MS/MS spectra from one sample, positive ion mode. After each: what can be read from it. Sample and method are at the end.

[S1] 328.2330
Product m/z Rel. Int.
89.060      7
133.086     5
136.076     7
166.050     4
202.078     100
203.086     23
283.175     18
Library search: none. Formula: undetermined. Losses from the precursor: C2H7N to 283.175. Small ions: 89.060 C4H9O2+. RT = 2.7 min

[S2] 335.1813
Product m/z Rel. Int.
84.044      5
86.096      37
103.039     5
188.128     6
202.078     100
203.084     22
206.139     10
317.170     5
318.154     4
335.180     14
Ion formula probably C14H27N2O7+. A better scan would help confirm this. RT = 2.7 min

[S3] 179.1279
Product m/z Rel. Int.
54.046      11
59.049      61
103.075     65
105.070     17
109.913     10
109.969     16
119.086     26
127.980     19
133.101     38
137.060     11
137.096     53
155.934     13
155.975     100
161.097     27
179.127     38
Likely formula C8H18O4 ([M+H]+, ion C8H19O4+). RT = 2.8 min

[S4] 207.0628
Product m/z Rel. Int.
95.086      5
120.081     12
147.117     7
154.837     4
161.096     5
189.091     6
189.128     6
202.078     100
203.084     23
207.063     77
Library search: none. Formula: undetermined. Small ions: 95.086 C7H11+. RT = 2.6 min

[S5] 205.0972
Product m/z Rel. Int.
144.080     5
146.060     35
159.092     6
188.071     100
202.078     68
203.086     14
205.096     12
Likely formula C11H12N2O2 ([M+H]+, ion C11H13N2O2+). (p = 0.85). RT = 2.6 min.
Peak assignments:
  205.096 C11H13N2O2+ precursor
  188.071 C11H10NO2+ (NH3 lost)
  159.092 C10H11N2+ (CH2O2 lost)
  146.060 C9H8NO+ (C2H5NO lost)
  144.080 C10H10N+ (CH3NO2 lost)
Ranked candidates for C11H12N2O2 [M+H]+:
  2-(1H-indol-3-ylmethylamino)acetic acid, O=C(O)CNCc1c[nH]c2ccccc12, p=0.15
  Tryptophan, NC(Cc1c[nH]c2ccccc12)C(=O)O, p=0.11
  none of these, p=0.74

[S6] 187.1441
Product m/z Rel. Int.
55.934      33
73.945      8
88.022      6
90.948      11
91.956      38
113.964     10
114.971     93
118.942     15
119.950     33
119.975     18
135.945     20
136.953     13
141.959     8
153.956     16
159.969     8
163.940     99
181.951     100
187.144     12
Ion formula probably C9H19N2O2+. This spectrum alone may not be enough to confirm it. Some main peaks are unassigned, so the spectrum may be mixed. RT = 2.5 min

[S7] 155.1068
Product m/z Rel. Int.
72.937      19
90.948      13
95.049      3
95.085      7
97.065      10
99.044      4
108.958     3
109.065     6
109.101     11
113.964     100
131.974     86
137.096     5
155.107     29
Likely formula C9H14O2 ([M+H]+, ion C9H15O2+). Some main peaks are unassigned, so the spectrum may be mixed. RT = 2.7 min

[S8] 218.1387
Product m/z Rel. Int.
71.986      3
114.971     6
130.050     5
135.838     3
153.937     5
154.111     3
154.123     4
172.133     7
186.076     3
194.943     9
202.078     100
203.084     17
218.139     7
The ion is C10H20NO4+. A better scan would help confirm this. Some main peaks are unassigned, so the spectrum may be mixed. RT = 2.6 min

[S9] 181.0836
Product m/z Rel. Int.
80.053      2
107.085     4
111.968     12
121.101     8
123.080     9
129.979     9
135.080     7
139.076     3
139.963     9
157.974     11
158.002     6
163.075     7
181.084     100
Ion formula probably C8H14NaO3+. This spectrum alone may not be enough to confirm it. RT = 2.6 min

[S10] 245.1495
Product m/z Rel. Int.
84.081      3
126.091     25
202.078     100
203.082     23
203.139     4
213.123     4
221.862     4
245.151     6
The ion is C11H21N2O4+. Another ion of the same compound would help confirm this. Some main peaks are unassigned, so the spectrum may be mixed. RT = 2.6 min

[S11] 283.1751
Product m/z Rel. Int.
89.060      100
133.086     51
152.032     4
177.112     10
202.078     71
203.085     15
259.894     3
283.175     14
Tentatively Hexaethylene glycol, OCCOCCOCCOCCOCCOCCO or a related isomer (C12H26O7, [M+H]+). (p = 0.65). RT = 2.6 min.
Peak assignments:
  283.175 C12H27O7+ precursor
  177.112 C8H17O4+ (C4H10O3 lost)
  133.086 C6H13O3+ (C6H14O4 lost)
  89.060 C4H9O2+ (C8H18O5 lost)
Ranked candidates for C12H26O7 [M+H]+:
  Hexaethylene glycol, OCCOCCOCCOCCOCCOCCO, p=0.43
  none of these, p=0.57

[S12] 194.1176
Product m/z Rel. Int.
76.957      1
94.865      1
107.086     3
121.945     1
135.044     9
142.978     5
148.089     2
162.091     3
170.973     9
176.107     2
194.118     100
Likely formula C11H15NO2 ([M+H]+, ion C11H16NO2+). (p = 0.92). RT = 2.6 min.
Peak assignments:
  194.118 C11H16NO2+ precursor
  176.107 C11H14NO+ (H2O lost)
  162.091 C10H12NO+ (CH4O lost)
  148.089 C10H12O+•
  135.044 C8H7O2+ (C3H9N lost)
  107.086 C8H11+ (C3H5NO2 lost)
Ranked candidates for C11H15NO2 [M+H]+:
  1,3-Benzodioxolylbutanamine, CCC(N)Cc1ccc2c(c1)OCO2, p=0.14
  none of these, p=0.86

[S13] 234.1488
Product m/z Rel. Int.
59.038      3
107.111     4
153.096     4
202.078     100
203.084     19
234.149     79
Ion formula probably C14H20NO2+. Some main peaks are unassigned, so the spectrum may be mixed. RT = 2.8 min

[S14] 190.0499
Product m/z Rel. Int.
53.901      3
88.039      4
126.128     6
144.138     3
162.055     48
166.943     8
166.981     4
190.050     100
[M+H]+ of C10H7NO3; best candidate, uncertain: Kynurenic acid, O=C(O)c1cc(=O)c2ccccc2[nH]1. (p = 0.53). RT = 2.7 min.
Peak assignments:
  190.050 C10H8NO3+ precursor
  162.055 C9H8NO2+ (CO lost)
Ranked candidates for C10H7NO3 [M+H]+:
  Kynurenic acid, O=C(O)c1cc(=O)c2ccccc2[nH]1, p=0.53
  (8-hydroxyquinolin-2-yl) formate, O=COc1ccc2cccc(O)c2n1, p=0.03
  none of these, p=0.44

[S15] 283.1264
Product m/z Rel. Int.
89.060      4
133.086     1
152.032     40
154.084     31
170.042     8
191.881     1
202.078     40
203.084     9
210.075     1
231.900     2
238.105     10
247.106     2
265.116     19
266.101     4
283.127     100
Tentatively gamma-Glutamylleucine, CC(C)CC(NC(=O)CCC(N)C(=O)O)C(=O)O or a related isomer (C11H20N2O5, [M+Na]+). (p = 0.51). RT = 2.7 min.
Peak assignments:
  283.127 C11H20N2NaO5+ precursor
  266.101 C11H17NNaO5+ (NH3 lost)
  265.116 C11H18N2NaO4+ (H2O lost)
  238.105 C10H17NNaO4+ (CH3NO lost)
  170.042 C5H9NNaO4+ (C6H11NO lost)
  154.084 C6H13NNaO2+ (C5H7NO3 lost)
  152.032 C5H7NNaO3+ (C6H13NO2 lost)
  89.060 C4H9O2+ (C7H11N2NaO3 lost)
Ranked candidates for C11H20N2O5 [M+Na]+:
  gamma-Glutamylleucine, CC(C)CC(NC(=O)CCC(N)C(=O)O)C(=O)O, p=0.14
  gamma-Glu-Ile, CCC(C)C(NC(=O)CCC(N)C(=O)O)C(=O)O, p=0.05
  none of these, p=0.81

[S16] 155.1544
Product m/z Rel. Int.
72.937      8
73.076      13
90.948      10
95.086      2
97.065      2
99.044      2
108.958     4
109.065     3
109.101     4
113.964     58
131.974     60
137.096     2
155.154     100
Likely formula C9H18N2 ([M+H]+, ion C9H19N2+). Some main peaks are unassigned, so the spectrum may be mixed. RT = 2.8 min

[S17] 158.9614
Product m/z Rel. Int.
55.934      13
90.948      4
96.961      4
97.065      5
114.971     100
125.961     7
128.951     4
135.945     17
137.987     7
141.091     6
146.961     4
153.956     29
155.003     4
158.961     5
Likely inorganic or metal-containing ion. (p = 0.80). RT = 2.6 min

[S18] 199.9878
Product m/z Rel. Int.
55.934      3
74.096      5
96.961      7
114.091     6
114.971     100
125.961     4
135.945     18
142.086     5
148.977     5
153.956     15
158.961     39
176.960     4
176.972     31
Likely inorganic or metal-containing ion. (p = 0.80). RT = 2.5 min

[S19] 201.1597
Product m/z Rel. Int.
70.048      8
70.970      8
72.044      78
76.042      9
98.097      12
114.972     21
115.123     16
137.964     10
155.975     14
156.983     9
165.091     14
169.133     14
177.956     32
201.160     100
Likely formula C10H20N2O2 ([M+H]+, ion C10H21N2O2+). (p = 0.77). RT = 2.7 min.
Peak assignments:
  201.160 C10H21N2O2+ precursor
  169.133 C9H17N2O+ (CH4O lost)
  115.123 C6H15N2+ (C4H6O2 lost)
  98.097 C6H12N+ (C4H9NO2 lost)
  72.044 C3H6NO+ (C7H15NO lost)

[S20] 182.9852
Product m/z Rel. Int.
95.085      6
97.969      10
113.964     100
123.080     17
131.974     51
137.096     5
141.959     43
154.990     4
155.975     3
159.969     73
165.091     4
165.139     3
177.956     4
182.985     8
Likely inorganic or metal-containing ion. (p = 0.80). RT = 2.7 min

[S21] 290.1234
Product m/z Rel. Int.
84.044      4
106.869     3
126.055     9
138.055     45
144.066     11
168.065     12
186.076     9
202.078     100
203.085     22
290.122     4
Likely formula C12H19NO7 ([M+H]+, ion C12H20NO7+). Some main peaks are unassigned, so the spectrum may be mixed. RT = 2.6 min

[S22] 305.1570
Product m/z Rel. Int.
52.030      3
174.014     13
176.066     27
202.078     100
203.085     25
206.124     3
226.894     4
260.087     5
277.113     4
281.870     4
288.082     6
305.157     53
The ion is C12H26NaO7+. Another ion of the same compound would help confirm this. Some main peaks are unassigned, so the spectrum may be mixed. RT = 2.7 min

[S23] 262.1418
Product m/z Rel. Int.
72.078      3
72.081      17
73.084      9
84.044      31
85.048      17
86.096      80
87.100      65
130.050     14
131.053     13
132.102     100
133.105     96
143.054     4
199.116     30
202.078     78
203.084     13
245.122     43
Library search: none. Formula: undetermined. Small ions: 132.102 C6H14NO2+, 130.050 C5H8NO3+, 86.096 C5H12N+, 84.044 C4H6NO+, 72.081 C4H10N+. Often a marker: 86.096 (leucine or isoleucine immonium), 84.044 (glutamate or glutamine fragment); isomers are possible. RT = 2.7 min

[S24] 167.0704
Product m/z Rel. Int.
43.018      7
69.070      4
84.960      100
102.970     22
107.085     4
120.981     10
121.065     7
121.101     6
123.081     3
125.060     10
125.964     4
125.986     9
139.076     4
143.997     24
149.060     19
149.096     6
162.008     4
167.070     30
Likely formula C9H10O3 ([M+H]+, ion C9H11O3+). Some main peaks are unassigned, so the spectrum may be mixed. RT = 2.6 min

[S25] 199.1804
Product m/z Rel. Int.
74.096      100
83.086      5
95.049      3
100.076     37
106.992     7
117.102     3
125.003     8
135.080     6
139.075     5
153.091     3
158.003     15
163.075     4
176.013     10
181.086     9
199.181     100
Tentatively 3-cyclohexyl-1,1-diethylurea, CCN(CC)C(=O)NC1CCCCC1 or a related isomer (C11H22N2O, [M+H]+). Class: Organic carbonic acids and derivatives. (p = 0.50). RT = 2.7 min.
Peak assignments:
  199.181 C11H23N2O+ precursor
  100.076 C5H10NO+ (C6H13N lost)
  83.086 C6H11+ (C5H12N2O lost)
  74.096 C4H12N+ (C7H11NO lost)
Ranked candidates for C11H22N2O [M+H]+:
  3-cyclohexyl-1,1-diethylurea, CCN(CC)C(=O)NC1CCCCC1, p=0.47
  none of these, p=0.53

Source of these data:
Listed for the study as a whole: Synechococcus, environmental samples
Instrument: Orbitrap Exploris 480
Preparation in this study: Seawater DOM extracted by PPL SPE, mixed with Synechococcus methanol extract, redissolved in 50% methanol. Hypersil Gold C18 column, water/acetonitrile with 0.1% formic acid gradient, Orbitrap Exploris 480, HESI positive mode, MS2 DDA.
Sample metadata: material: algal extract only; method: Pos mode, MS2, Orbitrap Exploris 480, C18
Project: DOM Interlab Ring Trial LCMS - Lab 26
